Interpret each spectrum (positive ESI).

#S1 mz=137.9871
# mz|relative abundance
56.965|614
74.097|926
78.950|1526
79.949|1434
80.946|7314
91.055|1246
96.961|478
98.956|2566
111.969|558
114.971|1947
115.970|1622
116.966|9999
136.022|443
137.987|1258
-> Reads as inorganic or metal-containing ion. A better scan would help confirm this. Confidence 0.78. It comes off at 1.3 min.

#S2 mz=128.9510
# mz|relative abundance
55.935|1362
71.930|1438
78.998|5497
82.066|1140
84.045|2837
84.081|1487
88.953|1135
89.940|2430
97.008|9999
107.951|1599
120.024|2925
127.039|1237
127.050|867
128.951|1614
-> Formula: undetermined. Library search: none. It comes off at 1.3 min.

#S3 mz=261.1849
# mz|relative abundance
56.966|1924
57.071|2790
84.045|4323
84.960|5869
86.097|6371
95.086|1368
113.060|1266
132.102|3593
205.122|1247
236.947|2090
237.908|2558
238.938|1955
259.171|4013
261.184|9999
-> Fragments with one fitting formula: 113.060 C6H9O2+, 95.086 C7H11+, 86.097 C5H12N+, 57.071 C4H9+. Formula: undetermined. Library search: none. It comes off at 1.3 min.

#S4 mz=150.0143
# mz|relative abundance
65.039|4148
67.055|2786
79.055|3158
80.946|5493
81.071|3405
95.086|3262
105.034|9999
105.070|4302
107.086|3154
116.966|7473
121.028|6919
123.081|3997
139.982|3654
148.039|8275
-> Formula: undetermined. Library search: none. It comes off at 1.3 min.

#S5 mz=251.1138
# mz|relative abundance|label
67.055|420|C5H7+
69.071|1114|C5H9+
81.070|566|C6H9+
84.960|853|
95.086|731|C7H11+
97.065|901|C6H9O+
137.046|9999|C5H5N4O+
154.913|454|
182.908|655|
200.919|1158|
224.926|476|
226.922|655|
228.913|1498|
251.113|4301|precursor
-> Best ion formula, uncertain: C11H15N4O3+. A better scan would help confirm this. Confidence 0.72. It comes off at 1.3 min.

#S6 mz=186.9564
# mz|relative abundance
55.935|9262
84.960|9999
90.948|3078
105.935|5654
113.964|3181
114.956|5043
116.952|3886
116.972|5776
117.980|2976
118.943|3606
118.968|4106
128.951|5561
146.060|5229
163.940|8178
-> Reads as inorganic or metal-containing ion. Confidence 0.80. It comes off at 1.3 min.

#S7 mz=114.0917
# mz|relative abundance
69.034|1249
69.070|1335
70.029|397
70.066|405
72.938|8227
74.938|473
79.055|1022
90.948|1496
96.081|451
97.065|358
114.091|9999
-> Best ion formula, uncertain: C6H12NO+. It comes off at 1.3 min.

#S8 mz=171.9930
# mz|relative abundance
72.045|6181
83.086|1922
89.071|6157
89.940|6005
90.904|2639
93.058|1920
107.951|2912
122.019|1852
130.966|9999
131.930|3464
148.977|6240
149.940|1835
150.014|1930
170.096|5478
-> Reads as inorganic or metal-containing ion. A better scan would help confirm this. Confidence 0.78. It comes off at 1.3 min.

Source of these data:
MS platform: Q Exactive
Study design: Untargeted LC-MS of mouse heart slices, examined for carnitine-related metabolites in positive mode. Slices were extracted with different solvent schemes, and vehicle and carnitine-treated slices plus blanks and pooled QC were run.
Run details: run type: pooled QC; method: C8 column, positive mode, Q Exactive
Study: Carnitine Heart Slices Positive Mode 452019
